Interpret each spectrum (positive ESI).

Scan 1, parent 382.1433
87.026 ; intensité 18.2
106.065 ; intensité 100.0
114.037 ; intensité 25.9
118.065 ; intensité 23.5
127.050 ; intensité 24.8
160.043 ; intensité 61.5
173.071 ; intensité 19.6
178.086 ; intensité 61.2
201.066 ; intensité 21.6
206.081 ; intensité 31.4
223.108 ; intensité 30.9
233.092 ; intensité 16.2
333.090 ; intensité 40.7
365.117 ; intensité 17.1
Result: C17H24N3O5S+; most likely C17H23N3O5S as [M+H]+. No structure assigned. Class: Carboxylic acids and derivatives. Confidence 0.80. RT = 8.0 min.
Ranked candidates for C17H23N3O5S [M+H]+: COC(=O)C(NC(=O)C(N)c1ccccc1)C1NC(C(=O)O)C(C)(C)S1 (in silico) (0.14); other (0.86)
Peaks: 87.026: C4H7S+; 106.065: C7H8N+; 114.037: C5H8NS+; 118.065: C8H8N+; 127.050: C5H7N2O2+; 160.043: C6H10NO2S+; 173.071: C10H9N2O+; 178.086: C10H12NO2+; 201.066: C11H9N2O2+; 206.081: C11H12NO3+; 223.108: C11H15N2O3+; 233.092: C12H13N2O3+; 333.090: C16H17N2O4S+ loss of CH7NO; 365.117: C17H21N2O5S+ loss of NH3

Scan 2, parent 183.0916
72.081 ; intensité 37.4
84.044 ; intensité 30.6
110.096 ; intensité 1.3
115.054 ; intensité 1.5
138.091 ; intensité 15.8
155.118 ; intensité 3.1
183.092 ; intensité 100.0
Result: Low-mass fragments fit 72.081 C4H10N+. RT = 8.1 min

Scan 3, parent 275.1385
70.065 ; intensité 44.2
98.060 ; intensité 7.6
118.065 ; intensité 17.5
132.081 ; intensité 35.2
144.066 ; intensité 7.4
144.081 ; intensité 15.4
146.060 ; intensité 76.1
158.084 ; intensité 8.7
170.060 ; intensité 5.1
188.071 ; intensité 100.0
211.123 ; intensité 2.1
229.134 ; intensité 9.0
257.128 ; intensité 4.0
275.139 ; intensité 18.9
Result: Tentatively 3-(1H-indol-3-yl)-2-(2-methylpropanamido)propanoic acid, CC(C)C(=O)NC(Cc1c[nH]c2ccccc12)C(=O)O or a related isomer (C15H18N2O3, [M+H]+). Class: Indoles and derivatives. Confidence 0.52. RT = 8.1 min.
Peaks: 70.065: C4H8N+; 98.060: C5H8NO+; 118.065: C8H8N+; 132.081: C9H10N+; 144.066: C6H10NO3+; 144.081: C10H10N+; 146.060: C9H8NO+; 170.060: C11H8NO+; 188.071: C11H10NO2+ loss of C4H9NO; 229.134: C14H17N2O+ loss of CH2O2; 275.139: C15H19N2O3+ (precursor)

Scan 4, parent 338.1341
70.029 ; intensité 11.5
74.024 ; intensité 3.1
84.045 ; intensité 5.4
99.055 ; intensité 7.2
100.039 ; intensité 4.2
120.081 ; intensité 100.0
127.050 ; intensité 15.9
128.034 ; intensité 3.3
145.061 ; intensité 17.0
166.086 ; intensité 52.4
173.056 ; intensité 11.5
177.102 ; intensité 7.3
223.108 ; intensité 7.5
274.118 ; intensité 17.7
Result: Tentatively Asp-Gly-Phe, NC(CC(=O)O)C(=O)NCC(=O)NC(Cc1ccccc1)C(=O)O or a related isomer (C15H19N3O6, [M+H]+). Confidence 0.62. RT = 8.2 min.
Ranked candidates for C15H19N3O6 [M+H]+: Asp-Gly-Phe, NC(CC(=O)O)C(=O)NCC(=O)NC(Cc1ccccc1)C(=O)O (0.62); other (0.38)
Peaks: 70.029: C3H4NO+; 84.045: C4H6NO+; 99.055: C4H7N2O+; 100.039: C4H6NO2+; 120.081: C8H10N+; 127.050: C5H7N2O2+; 145.061: C5H9N2O3+; 166.086: C9H12NO2+; 173.056: C6H9N2O4+; 177.102: C10H13N2O+; 223.108: C11H15N2O3+; 274.118: C14H16N3O3+ loss of CH2O2 + H2O

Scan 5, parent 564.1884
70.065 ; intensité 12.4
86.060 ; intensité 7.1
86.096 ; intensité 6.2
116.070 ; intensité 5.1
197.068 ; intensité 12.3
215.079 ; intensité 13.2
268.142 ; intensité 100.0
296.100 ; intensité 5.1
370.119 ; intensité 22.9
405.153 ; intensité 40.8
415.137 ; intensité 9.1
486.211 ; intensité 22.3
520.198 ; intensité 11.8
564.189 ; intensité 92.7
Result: Tentative composition C26H31N5NaO6S+. This ion alone may not settle the call. Confidence 0.71. RT = 8.2 min.
Peaks: 70.065: C4H8N+; 86.060: C4H8NO+; 86.096: C5H12N+; 116.070: C5H10NO2+; 197.068: C10H10N2NaO+; 215.079: C10H12N2NaO2+; 268.142: C14H19N3NaO+; 415.137: C21H20N4NaO4+; 486.211: C25H29N5NaO4+ loss of CH2O2S; 520.198: C25H31N5NaO4S+ loss of CO2; 564.189: C26H31N5NaO6S+ (precursor)

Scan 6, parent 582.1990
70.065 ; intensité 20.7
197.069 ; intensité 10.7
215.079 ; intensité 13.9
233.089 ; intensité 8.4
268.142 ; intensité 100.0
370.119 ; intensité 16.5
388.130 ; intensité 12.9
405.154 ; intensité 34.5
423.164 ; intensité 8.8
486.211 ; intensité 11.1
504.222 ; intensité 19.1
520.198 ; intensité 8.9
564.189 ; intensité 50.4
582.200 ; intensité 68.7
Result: Mass differences fit H2O to 564.189. Low-mass fragments fit 70.065 C4H8N+. Often a marker: 70.065 (proline immonium); isomers are possible. RT = 8.2 min

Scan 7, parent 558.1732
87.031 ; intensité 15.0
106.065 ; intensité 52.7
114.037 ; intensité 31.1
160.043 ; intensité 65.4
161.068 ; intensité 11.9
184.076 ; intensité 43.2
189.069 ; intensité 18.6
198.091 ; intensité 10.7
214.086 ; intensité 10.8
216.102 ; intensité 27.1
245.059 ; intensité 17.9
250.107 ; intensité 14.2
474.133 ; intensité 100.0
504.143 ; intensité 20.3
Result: Mass differences fit 3 H2O to 504.143. Low-mass fragments fit 106.065 C7H8N+. RT = 8.2 min

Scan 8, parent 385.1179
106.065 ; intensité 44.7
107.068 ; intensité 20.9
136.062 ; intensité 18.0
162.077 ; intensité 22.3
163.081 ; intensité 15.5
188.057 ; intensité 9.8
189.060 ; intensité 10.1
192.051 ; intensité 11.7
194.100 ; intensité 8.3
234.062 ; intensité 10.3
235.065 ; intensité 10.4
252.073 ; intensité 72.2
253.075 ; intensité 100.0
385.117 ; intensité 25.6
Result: Ion formula C14H18N5O8+; adduct and structure open. The selected precursor is its M+1 isotope peak. Confidence 0.98. RT = 8.2 min

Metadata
Sample origin: Penicillium
MS platform: Q Exactive
Sample metadata: method: Scherzo column, positive ESI, Q Exactive; material: fungal Filtrate; extract: methanol-water (1:1)
Project: Tomato Endophyte Positive Mode
Tags: Tomato, Endophyte
